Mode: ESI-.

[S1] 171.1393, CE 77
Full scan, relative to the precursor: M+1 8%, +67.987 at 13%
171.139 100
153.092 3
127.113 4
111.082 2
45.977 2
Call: Ion C10H19O2-, likely [M-H]- of C10H20O2; structure open. (p = 0.89). Retention time: 53 s.
Possible structures for C10H20O2 [M-H]- (probability): 2-ethyl-2,5-dimethylhexanoic acid, CCC(C)(CCC(C)C)C(=O)O, p=28% | 2-ethyl-4,4-dimethylhexanoic acid, CCC(CC(C)(C)CC)C(=O)O, p=11% | dec-4-ene-1,3-diol, CCCCCC=CC(O)CCO (in silico), p=4% | something else, p=57%
Annotated peaks: 171.139 C10H19O2- precursor | 127.113 C8H15O- loss of C2H4O | 111.082 C7H11O- loss of C3H8O

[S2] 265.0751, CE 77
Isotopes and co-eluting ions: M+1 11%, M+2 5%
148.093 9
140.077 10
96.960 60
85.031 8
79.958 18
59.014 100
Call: Best ion formula, uncertain: C10H17O6S-. This scan alone may not settle the call. (p = 0.89). Retention time: 54 s.
Annotated peaks: 96.960 HO4S- | 59.014 C2H3O2-

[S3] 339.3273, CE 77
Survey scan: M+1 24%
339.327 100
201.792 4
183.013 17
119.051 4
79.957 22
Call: Best ion formula, uncertain: C22H43O2-. Retention time: 56 s.

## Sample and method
Organism or sample type: Escherichia coli
Acquired on: Thermo Orbitrap Exploris 240
Sample metadata: time: 4 h; dose: 4x MIC; strain: clinical isolate; material: bacterial cell pellet
Dataset: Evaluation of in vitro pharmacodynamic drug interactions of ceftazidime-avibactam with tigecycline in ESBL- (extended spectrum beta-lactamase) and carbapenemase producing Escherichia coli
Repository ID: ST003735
